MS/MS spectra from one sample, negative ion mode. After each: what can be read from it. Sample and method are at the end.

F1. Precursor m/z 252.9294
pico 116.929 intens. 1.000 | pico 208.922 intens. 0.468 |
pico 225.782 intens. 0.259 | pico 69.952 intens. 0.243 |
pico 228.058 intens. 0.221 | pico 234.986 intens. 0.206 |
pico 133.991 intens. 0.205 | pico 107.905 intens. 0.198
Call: Reads as inorganic or metal-containing ion. A better scan would help confirm this. Estimated probability 0.78. The spectrum may be mixed. Elutes at 660 s. CE 40.

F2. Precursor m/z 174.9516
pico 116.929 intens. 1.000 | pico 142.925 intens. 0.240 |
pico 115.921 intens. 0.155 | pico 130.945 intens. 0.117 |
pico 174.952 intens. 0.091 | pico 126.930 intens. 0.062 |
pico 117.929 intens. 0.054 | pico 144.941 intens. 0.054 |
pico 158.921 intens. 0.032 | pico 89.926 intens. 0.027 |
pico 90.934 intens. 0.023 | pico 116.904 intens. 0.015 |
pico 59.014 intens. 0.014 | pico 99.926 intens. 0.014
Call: Reads as inorganic or metal-containing ion. Estimated probability 0.80. Elutes at 661 s. CE 40.

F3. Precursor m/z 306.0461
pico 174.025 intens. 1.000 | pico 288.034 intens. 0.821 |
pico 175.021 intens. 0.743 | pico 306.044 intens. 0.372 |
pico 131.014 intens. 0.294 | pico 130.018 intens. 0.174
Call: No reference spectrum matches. No confident formula. Elutes at 661 s. CE 40.

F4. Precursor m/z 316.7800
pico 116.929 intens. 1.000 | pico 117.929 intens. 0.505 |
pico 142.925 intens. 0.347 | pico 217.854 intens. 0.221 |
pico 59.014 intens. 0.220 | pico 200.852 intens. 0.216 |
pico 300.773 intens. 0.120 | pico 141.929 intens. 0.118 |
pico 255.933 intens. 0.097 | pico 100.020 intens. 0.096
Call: Reads as inorganic or metal-containing ion. Estimated probability 0.80. Elutes at 661 s. CE 40.

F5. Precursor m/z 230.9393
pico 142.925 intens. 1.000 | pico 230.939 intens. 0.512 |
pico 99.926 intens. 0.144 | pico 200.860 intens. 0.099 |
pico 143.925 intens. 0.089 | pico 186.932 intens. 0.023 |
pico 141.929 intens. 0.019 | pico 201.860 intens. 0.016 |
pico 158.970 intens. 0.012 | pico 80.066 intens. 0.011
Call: Reads as inorganic or metal-containing ion. Estimated probability 0.80. The spectrum may be mixed. Elutes at 662 s. CE 40.

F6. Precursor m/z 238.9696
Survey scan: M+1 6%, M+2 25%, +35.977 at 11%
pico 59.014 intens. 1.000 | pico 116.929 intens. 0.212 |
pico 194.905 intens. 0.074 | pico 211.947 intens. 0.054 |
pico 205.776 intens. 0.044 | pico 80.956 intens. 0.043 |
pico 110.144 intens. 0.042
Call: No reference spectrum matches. Formula candidates: C6H7O6S2- 0.47. Elutes at 662 s. CE 40.

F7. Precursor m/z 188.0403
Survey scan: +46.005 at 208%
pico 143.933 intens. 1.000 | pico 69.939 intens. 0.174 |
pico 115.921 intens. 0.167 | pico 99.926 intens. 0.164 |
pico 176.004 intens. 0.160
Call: Reads as inorganic or metal-containing ion. Estimated probability 0.65. Elutes at 662 s. CE 40.

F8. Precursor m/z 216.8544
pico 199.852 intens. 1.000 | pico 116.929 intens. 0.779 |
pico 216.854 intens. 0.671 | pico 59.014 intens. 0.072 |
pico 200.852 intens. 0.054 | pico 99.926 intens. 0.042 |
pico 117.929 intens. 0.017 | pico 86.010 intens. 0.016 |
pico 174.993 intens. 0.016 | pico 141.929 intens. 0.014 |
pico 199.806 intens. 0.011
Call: Reads as inorganic or metal-containing ion. Estimated probability 0.80. Elutes at 663 s. CE 40.

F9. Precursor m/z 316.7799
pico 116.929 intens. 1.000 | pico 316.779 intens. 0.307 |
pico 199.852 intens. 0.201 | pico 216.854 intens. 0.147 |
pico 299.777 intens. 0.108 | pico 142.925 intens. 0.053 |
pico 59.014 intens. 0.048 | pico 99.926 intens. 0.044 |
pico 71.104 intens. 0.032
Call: Reads as inorganic or metal-containing ion. Estimated probability 0.80. Elutes at 663 s. CE 40.

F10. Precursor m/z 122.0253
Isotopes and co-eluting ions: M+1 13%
pico 94.030 intens. 1.000 "C5H4NO- (CO lost)" | pico 122.025 intens. 0.765 "C6H4NO2- precursor" |
pico 66.035 intens. 0.352 "C4H4N- (C2O2 lost)" | pico 58.050 intens. 0.106
Call: Likely formula C6H5NO2 ([M-H]-, ion C6H4NO2-). Estimated probability 0.89. Elutes at 664 s. CE 40.

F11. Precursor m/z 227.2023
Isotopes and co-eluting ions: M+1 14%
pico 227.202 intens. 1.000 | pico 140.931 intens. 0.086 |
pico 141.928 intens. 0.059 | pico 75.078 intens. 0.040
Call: The ion is C14H27O2-. Elutes at 665 s. CE 40.

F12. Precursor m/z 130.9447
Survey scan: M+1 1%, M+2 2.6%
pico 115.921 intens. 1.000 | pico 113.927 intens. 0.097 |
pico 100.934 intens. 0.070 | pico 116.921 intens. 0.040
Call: Reads as inorganic or metal-containing ion. Estimated probability 0.80. Elutes at 665 s. CE 40.

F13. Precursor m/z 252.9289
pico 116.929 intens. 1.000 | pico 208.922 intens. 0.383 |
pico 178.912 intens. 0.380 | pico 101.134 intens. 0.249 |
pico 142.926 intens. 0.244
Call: Reads as inorganic or metal-containing ion. Estimated probability 0.80. The spectrum may be mixed. Elutes at 665 s. CE 40.

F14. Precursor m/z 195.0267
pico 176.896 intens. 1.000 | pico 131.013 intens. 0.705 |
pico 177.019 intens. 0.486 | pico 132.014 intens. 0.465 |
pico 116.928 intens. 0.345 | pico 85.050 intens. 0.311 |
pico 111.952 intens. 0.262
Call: Reads as inorganic or metal-containing ion. A better scan would help confirm this. Estimated probability 0.78. The spectrum may be mixed. Elutes at 667 s. CE 40.

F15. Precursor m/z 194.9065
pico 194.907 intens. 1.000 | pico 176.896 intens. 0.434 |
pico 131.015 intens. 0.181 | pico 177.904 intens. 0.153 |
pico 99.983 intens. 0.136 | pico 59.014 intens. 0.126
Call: Reads as inorganic or metal-containing ion. Estimated probability 0.65. The spectrum may be mixed. Elutes at 668 s. CE 40.

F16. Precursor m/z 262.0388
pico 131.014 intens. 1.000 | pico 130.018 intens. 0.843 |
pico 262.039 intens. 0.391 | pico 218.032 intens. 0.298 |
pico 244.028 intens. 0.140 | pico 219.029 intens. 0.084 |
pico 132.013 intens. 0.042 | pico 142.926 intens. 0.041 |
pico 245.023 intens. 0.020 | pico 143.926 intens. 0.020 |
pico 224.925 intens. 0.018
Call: Reads as metal adduct ion. Estimated probability 0.60. Elutes at 669 s. CE 40.

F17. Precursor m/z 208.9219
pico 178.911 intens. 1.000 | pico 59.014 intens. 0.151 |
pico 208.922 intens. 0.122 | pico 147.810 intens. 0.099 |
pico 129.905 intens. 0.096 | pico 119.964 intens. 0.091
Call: Reads as inorganic or metal-containing ion. A better scan would help confirm this. Estimated probability 0.78. The spectrum may be mixed. Elutes at 669 s. CE 40.

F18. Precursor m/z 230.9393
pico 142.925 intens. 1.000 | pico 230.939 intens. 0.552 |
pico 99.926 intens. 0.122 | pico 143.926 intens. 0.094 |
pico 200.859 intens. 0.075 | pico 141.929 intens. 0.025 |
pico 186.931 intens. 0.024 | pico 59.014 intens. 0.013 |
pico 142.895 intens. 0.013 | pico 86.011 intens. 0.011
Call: Reads as inorganic or metal-containing ion. Estimated probability 0.80. The spectrum may be mixed. Elutes at 672 s. CE 40.

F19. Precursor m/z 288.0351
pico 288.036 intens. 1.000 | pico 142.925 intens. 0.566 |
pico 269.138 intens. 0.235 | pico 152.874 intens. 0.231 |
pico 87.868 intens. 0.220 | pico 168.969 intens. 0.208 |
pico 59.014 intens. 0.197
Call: Reads as inorganic or metal-containing ion. Estimated probability 0.65. Elutes at 672 s. CE 40.

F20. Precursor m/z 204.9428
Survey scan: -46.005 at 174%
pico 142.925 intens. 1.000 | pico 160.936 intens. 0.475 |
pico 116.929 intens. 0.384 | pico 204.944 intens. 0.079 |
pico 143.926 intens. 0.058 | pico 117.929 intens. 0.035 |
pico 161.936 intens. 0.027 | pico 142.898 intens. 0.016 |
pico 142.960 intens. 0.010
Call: Reads as inorganic or metal-containing ion. Estimated probability 0.80. Elutes at 673 s. CE 40.

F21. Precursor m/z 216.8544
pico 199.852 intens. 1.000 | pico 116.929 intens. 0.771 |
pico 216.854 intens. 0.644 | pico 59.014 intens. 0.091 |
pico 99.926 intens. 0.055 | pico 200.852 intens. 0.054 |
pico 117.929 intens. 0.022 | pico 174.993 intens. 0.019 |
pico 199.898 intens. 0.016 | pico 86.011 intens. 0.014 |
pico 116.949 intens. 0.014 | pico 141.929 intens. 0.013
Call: Reads as inorganic or metal-containing ion. Estimated probability 0.80. Elutes at 674 s. CE 40.

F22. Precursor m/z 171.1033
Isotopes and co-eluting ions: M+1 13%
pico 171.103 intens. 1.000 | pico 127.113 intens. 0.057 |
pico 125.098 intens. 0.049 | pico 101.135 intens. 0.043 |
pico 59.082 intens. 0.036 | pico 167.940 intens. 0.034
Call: The ion is C9H15O3-. Elutes at 674 s. CE 40.

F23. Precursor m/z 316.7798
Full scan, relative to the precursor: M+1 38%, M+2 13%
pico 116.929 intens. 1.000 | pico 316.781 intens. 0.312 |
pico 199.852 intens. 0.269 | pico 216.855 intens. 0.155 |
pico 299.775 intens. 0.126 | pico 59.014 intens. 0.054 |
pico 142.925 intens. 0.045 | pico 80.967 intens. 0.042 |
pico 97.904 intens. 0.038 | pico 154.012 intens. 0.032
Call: Reads as inorganic or metal-containing ion. Estimated probability 0.80. Elutes at 674 s. CE 40.

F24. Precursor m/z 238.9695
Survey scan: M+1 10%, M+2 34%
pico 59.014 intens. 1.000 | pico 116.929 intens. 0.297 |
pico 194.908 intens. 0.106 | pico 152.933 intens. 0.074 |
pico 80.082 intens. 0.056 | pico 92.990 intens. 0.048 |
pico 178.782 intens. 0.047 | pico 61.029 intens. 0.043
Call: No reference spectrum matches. Formula candidates: C6H7O6S2- 0.54. Top candidate: [M-H]- of C6H8O6S2. Assuming C6H7O6S2-: fragments: 152.933 C2HO4S2-, 61.029 C2H5O2-, 59.014 C2H3O2-. Elutes at 674 s. CE 40.

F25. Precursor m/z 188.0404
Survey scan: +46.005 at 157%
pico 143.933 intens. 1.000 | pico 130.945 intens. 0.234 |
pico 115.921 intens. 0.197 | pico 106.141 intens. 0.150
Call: Reads as inorganic or metal-containing ion. Estimated probability 0.80. Elutes at 675 s. CE 40.

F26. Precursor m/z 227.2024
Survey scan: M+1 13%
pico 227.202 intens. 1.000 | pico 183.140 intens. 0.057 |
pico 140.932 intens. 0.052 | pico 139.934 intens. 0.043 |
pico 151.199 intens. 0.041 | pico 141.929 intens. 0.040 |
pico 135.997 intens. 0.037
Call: Likely formula C14H28O2 ([M-H]-, ion C14H27O2-). Elutes at 675 s. CE 40.

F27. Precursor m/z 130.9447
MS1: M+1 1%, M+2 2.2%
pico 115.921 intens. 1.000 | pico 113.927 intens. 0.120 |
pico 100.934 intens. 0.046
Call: Reads as inorganic or metal-containing ion. Estimated probability 0.80. Elutes at 675 s. CE 40.

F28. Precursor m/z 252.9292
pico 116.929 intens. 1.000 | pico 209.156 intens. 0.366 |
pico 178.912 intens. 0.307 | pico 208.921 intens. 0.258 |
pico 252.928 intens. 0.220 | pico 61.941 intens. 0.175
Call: Reads as inorganic or metal-containing ion. Estimated probability 0.80. The spectrum may be mixed. Elutes at 675 s. CE 40.

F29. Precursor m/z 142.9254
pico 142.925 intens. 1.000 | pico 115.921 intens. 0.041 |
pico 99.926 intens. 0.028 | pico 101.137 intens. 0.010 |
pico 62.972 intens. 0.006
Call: Likely formula C3HBrN2 ([M-H]-, ion C3BrN2-). Elutes at 676 s. CE 40.

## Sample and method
Instrument: Thermo Q Exactive HF hybrid Orbitrap
Preparation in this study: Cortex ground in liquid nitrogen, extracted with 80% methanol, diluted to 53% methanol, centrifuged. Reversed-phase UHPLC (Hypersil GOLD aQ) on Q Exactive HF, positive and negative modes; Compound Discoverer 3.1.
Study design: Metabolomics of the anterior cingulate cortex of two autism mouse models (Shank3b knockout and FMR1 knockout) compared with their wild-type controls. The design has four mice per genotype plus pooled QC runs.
This injection: run type: pooled QC; material: Brain cortex; chromatography: Reversed phase; Thermo Hypersil GOLD aQ (100 x 2.1mm,1.9um)
Data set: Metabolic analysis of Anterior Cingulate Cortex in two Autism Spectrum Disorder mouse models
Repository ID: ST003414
